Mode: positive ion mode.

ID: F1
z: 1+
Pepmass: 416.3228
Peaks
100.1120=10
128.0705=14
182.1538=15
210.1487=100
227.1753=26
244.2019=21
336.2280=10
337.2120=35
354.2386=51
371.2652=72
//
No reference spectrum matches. No confident formula. Mass differences fit C2H7N to 371.2652. Fragments with one fitting formula: 128.0705 C6H10NO2+, 100.1120 C6H14N+. Observed at 3.4 min.

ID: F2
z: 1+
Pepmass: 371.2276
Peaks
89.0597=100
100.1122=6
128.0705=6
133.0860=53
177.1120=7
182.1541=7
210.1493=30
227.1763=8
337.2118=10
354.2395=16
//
Likely Octaethylene glycol, OCCOCCOCCOCCOCCOCCOCCOCCO or a close isomer (C16H34O9, [M+H]+). (p = 0.81). Observed at 3.6 min.
Possible structures for C16H34O9 [M+H]+ (probability): Octaethylene glycol, OCCOCCOCCOCCOCCOCCOCCOCCO: 0.37; something else: 0.63
Peaks: m/z 177.1120 C8H17O4+; m/z 133.0860 C6H13O3+; m/z 89.0597 C4H9O2+

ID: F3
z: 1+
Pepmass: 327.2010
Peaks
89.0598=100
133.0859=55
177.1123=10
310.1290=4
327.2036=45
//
[M+H]+ of C14H30O8; a weak lead is heptaethylene glycol, OCCOCCOCCOCCOCCOCCOCCO or something close to it. (p = 0.68). Observed at 3.3 min.
Possible structures for C14H30O8 [M+H]+ (probability): heptaethylene glycol, OCCOCCOCCOCCOCCOCCOCCO: 0.13; something else: 0.87
Peaks: m/z 327.2036 C14H31O8+ (precursor); m/z 177.1123 C8H17O4+; m/z 133.0859 C6H13O3+; m/z 89.0598 C4H9O2+

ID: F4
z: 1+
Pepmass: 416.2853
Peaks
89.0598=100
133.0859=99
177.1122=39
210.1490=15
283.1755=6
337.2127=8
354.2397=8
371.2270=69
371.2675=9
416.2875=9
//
Likely formula C18H38O9 ([M+NH4]+, ion C18H42NO9+). Likely class: Organooxygen compounds. (p = 0.82). Observed at 3.6 min.
Possible structures for C18H38O9 [M+NH4]+ (probability): 3,6,9,12,15,18,21,24-octaoxahexacosan-1-ol, CCOCCOCCOCCOCCOCCOCCOCCOCCO: 0.41; something else: 0.59
Peaks: m/z 416.2875 C18H42NO9+ (precursor); m/z 371.2270 C16H35O9+ (C2H7N lost); m/z 283.1755 C12H27O7+; m/z 210.1490 C12H20NO2+; m/z 177.1122 C8H17O4+; m/z 133.0859 C6H13O3+; m/z 89.0598 C4H9O2+

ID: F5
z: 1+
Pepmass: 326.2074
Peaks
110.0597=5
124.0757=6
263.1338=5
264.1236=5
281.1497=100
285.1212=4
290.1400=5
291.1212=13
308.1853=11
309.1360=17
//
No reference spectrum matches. No confident formula. Mass differences fit C2H7N to 281.1497. Fragments with one fitting formula: 124.0757 C7H10NO+. Observed at 3.7 min.

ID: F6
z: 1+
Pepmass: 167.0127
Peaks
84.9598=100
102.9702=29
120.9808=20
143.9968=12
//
Reads as inorganic or metal-containing ion. (p = 0.80). Observed at 3.3 min.

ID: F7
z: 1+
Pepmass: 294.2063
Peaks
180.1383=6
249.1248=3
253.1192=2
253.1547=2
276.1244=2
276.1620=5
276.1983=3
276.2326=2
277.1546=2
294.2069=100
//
Likely formula C17H27NO3 ([M+H]+, ion C17H28NO3+). Observed at 4.0 min.

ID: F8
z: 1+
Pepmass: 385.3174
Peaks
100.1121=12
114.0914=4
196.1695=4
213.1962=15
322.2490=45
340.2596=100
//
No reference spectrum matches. Ranked ion formulas (unconfirmed): C20H41N4O3+ (96% of fragment height). If right, neutral C20H40N4O3, [M+H]+. Under C20H41N4O3+: peaks explained: 340.2596 C18H34N3O3+, 322.2490 C18H32N3O2+, 213.1962 C12H25N2O+, 196.1695 C12H22NO+, 114.0914 C6H12NO+, 100.1121 C6H14N+. Mass differences fit C2H7N to 340.2596. Observed at 4.0 min.

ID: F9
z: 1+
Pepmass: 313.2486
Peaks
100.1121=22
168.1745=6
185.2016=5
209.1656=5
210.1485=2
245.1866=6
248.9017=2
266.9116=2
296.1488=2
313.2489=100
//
Likely formula C17H32N2O3 ([M+H]+, ion C17H33N2O3+). Likely class: Fatty Acyls. (p = 0.83). Observed at 3.8 min.
Possible structures for C17H32N2O3 [M+H]+ (probability): O=C(O)CCCCC(=O)NCCCCCCNC1CCCC1 (in silico): 0.17; something else: 0.83
Peaks: m/z 313.2489 C17H33N2O3+ (precursor); m/z 245.1866 C12H25N2O3+ (C5H8 lost); m/z 210.1485 C12H20NO2+; m/z 209.1656 C12H21N2O+; m/z 185.2016 C11H25N2+; m/z 168.1745 C11H22N+; m/z 100.1121 C6H14N+

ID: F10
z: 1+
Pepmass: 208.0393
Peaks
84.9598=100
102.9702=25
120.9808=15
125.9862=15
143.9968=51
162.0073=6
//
Likely calcium adduct ion: CaC7H10N3O2+. (p = 0.80). Observed at 3.4 min.

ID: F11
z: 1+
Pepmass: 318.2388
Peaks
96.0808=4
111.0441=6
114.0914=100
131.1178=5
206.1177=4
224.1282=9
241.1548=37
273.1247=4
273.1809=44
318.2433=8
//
Likely formula C15H28N2O4 ([M+NH4]+, ion C15H32N3O4+). (p = 0.75). Observed at 3.9 min.
Peaks: m/z 273.1809 C13H25N2O4+ (C2H7N lost); m/z 241.1548 C12H21N2O3+ (C3H11NO lost); m/z 131.1178 C6H15N2O+; m/z 114.0914 C6H12NO+; m/z 111.0441 C6H7O2+; m/z 96.0808 C6H10N+

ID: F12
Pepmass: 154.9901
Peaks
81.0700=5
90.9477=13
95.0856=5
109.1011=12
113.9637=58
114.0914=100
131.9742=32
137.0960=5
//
Likely iron adduct ion: FeC4H7N2O+. (p = 0.96). Observed at 4.1 min.

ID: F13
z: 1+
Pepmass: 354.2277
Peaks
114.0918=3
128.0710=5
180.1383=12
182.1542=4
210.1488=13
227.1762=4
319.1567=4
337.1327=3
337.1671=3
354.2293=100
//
Likely formula C19H31NO5 ([M+H]+, ion C19H32NO5+). (p = 0.76). Observed at 4.0 min.
Possible structures for C19H31NO5 [M+H]+ (probability): cinnabaramide E, CCCCCCC1C(O)=NC(C(=O)O)(C(O)C2C=CCCC2)C1(C)O: 0.38; something else: 0.62
Peaks: m/z 354.2293 C19H32NO5+ (precursor); m/z 210.1488 C12H20NO2+; m/z 182.1542 C11H20NO+; m/z 180.1383 C11H18NO+; m/z 128.0710 C6H10NO2+; m/z 114.0918 C6H12NO+

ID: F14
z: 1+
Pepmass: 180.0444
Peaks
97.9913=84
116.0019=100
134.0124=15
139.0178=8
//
Likely calcium adduct ion: CaC6H10N3O+. (p = 0.90). Observed at 3.8 min.

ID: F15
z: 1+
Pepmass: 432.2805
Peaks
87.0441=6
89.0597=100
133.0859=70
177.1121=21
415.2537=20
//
Likely Nonaethylene glycol, OCCOCCOCCOCCOCCOCCOCCOCCOCCO (C18H38O10, [M+NH4]+). Likely class: Organooxygen compounds. (p = 0.88). Observed at 3.9 min.
Possible structures for C18H38O10 [M+NH4]+ (probability): Nonaethylene glycol, OCCOCCOCCOCCOCCOCCOCCOCCOCCO: 0.88; something else: 0.12
Peaks: m/z 415.2537 C18H39O10+ (NH3 lost); m/z 177.1121 C8H17O4+ (piece *CCOCCOCCOCCO); m/z 133.0859 C6H13O3+ (piece *CCOCCOCCO); m/z 89.0597 C4H9O2+ (piece *CCOCCO); m/z 87.0441 C4H7O2+

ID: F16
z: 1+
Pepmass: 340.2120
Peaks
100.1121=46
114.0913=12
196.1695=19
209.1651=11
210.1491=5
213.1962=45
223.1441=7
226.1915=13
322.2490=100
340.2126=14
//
Ion formula probably C18H30NO5+. Another ion of the same compound would help confirm this. Observed at 4.0 min.

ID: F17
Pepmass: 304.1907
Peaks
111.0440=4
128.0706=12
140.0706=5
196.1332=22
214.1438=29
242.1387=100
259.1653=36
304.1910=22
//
Ion formula probably C18H26NO3+. A better scan would help confirm this. Some main peaks are unassigned, so the spectrum may be mixed. Observed at 3.6 min.

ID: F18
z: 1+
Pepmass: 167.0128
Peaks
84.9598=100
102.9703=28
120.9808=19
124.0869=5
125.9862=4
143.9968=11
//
Reads as inorganic or metal-containing ion. (p = 0.80). Observed at 3.7 min.

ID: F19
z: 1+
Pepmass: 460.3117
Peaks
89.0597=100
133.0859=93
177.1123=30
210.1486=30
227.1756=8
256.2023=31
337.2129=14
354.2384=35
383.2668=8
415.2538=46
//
Ion formula probably C20H46NO10+. Likely class: Organooxygen compounds. (p = 0.90). Observed at 3.9 min.
Peaks: m/z 415.2538 C18H39O10+ (C2H7N lost); m/z 210.1486 C12H20NO2+; m/z 177.1123 C8H17O4+; m/z 133.0859 C6H13O3+; m/z 89.0597 C4H9O2+

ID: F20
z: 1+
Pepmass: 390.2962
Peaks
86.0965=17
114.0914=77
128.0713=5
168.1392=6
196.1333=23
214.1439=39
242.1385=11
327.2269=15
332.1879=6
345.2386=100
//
Ion formula probably C19H40N3O5+. Another ion of the same compound would help confirm this. (p = 0.83). Observed at 4.1 min.
Peaks: m/z 345.2386 C17H33N2O5+ (C2H7N lost); m/z 214.1439 C11H20NO3+; m/z 196.1333 C11H18NO2+; m/z 168.1392 C10H18NO+; m/z 128.0713 C6H10NO2+; m/z 114.0914 C6H12NO+; m/z 86.0965 C5H12N+

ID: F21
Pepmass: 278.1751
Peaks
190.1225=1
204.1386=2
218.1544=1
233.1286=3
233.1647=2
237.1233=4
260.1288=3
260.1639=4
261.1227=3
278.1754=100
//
Composition C16H24NO3+; not identified further. Observed at 3.4 min.

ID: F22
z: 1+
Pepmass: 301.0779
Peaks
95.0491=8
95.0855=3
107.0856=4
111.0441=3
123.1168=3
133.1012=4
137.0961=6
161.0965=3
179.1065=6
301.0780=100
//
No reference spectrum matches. No confident formula. Fragments with one fitting formula: 137.0961 C9H13O+, 111.0441 C6H7O2+, 107.0856 C8H11+, 95.0855 C7H11+, 95.0491 C6H7O+. Observed at 3.6 min.

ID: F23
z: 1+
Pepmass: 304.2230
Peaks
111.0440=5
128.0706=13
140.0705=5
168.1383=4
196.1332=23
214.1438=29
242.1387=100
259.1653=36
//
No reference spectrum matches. Ranked ion formulas (unconfirmed): C14H30N3O4+ (73% of fragment height). If right, neutral C14H29N3O4, [M+H]+. Under C14H30N3O4+: assigned ions: 259.1653 C12H23N2O4+, 214.1438 C11H20NO3+, 196.1332 C11H18NO2+, 168.1383 C10H18NO+, 140.0705 C7H10NO2+, 128.0706 C6H10NO2+, 111.0440 C6H7O2+. Mass differences fit C2H7N to 259.1653. Observed at 3.6 min.

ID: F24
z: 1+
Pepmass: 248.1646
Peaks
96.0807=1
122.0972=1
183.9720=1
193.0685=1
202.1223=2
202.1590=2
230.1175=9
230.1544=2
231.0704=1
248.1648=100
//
Composition C15H22NO2+; not identified further. Observed at 3.7 min.

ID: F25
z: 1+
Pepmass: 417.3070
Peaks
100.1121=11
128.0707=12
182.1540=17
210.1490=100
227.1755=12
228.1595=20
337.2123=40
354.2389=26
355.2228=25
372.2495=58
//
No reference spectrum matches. Ranked ion formulas (unconfirmed): C20H41N4O5+ (84% of fragment height). Mass differences fit C2H7N to 372.2495. Fragments with one fitting formula: 128.0707 C6H10NO2+, 100.1121 C6H14N+. Observed at 4.0 min.

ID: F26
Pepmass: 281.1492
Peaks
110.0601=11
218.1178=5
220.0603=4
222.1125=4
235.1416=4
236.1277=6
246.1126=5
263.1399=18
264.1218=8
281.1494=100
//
Ion formula probably C14H21N2O4+. (p = 0.89). Observed at 3.2 min.
Peaks: m/z 281.1494 C14H21N2O4+ (precursor); m/z 263.1399 C14H19N2O3+ (H2O lost); m/z 246.1126 C14H16NO3+ (H2O + NH3 lost); m/z 236.1277 C13H18NO3+ (CH3NO lost); m/z 222.1125 C12H16NO3+ (C2H5NO lost); m/z 218.1178 C13H16NO2+ (CH5NO2 lost); m/z 110.0601 C6H8NO+

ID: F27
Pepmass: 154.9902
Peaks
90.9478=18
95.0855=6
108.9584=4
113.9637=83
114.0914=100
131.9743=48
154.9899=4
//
Likely iron adduct ion: FeC4H7N2O+. (p = 0.96). Observed at 3.4 min.

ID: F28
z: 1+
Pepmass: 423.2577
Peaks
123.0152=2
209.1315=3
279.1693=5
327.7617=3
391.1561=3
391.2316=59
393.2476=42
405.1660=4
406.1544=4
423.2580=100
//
Ion formula probably C19H36N4NaO5+. (p = 0.83). Observed at 3.5 min.
Peaks: m/z 423.2580 C19H36N4NaO5+ (precursor); m/z 393.2476 C18H34N4NaO4+ (CH2O lost); m/z 391.2316 C18H32N4NaO4+ (CH4O lost)

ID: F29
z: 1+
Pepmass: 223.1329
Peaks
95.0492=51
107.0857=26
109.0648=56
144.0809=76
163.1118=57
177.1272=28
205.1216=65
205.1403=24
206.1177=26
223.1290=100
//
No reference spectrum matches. No confident formula. Mass differences fit H2O to 205.1216, CH2O2 to 177.1272, C2H4O2 to 163.1118. Fragments with one fitting formula: 163.1118 C11H15O+, 144.0809 C10H10N+, 109.0648 C7H9O+, 107.0857 C8H11+, 95.0492 C6H7O+. Observed at 3.8 min.

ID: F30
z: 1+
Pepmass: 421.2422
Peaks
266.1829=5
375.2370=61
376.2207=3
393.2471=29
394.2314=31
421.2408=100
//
Likely formula C19H34N4O5 ([M+Na]+, ion C19H34N4NaO5+). Another ion of the same compound would help confirm this. (p = 0.83). Observed at 4.1 min.
Peaks: m/z 421.2408 C19H34N4NaO5+ (precursor); m/z 394.2314 C18H33N3NaO5+ (HCN lost); m/z 393.2471 C18H34N4NaO4+ (CO lost); m/z 376.2207 C18H31N3NaO4+ (CH3NO lost); m/z 375.2370 C18H32N4NaO3+ (CH2O2 lost)

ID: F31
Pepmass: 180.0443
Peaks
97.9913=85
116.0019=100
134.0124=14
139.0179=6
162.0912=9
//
Likely calcium adduct ion: CaC6H10N3O+. (p = 0.90). Observed at 3.4 min.

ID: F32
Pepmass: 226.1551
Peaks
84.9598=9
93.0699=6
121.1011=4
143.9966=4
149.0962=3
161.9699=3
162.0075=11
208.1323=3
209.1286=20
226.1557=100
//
Ion formula probably C11H20N3O2+. (p = 0.65). Observed at 3.9 min.
Peaks: m/z 226.1557 C11H20N3O2+ (precursor); m/z 209.1286 C11H17N2O2+ (NH3 lost); m/z 149.0962 C10H13O+ (CH7N3O lost); m/z 121.1011 C9H13+; m/z 93.0699 C7H9+

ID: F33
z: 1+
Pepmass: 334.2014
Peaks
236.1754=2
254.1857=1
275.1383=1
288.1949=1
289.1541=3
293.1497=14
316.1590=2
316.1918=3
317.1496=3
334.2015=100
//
Ion formula probably C19H28NO4+. Observed at 3.8 min.

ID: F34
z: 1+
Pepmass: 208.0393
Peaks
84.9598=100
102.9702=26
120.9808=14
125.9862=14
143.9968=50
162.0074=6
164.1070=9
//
Likely calcium adduct ion: CaC7H10N3O2+. (p = 0.80). Observed at 3.8 min.

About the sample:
Source given for the study: environmental samples
MS platform: Q Exactive
Study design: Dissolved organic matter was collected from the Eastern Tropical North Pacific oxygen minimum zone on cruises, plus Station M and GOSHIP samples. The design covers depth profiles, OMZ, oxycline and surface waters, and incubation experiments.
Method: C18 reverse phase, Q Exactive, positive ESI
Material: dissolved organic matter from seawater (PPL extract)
Extract: solid phase extraction (PPL), methanol
Study: Lab ETNP 2017 and 2018
Accession: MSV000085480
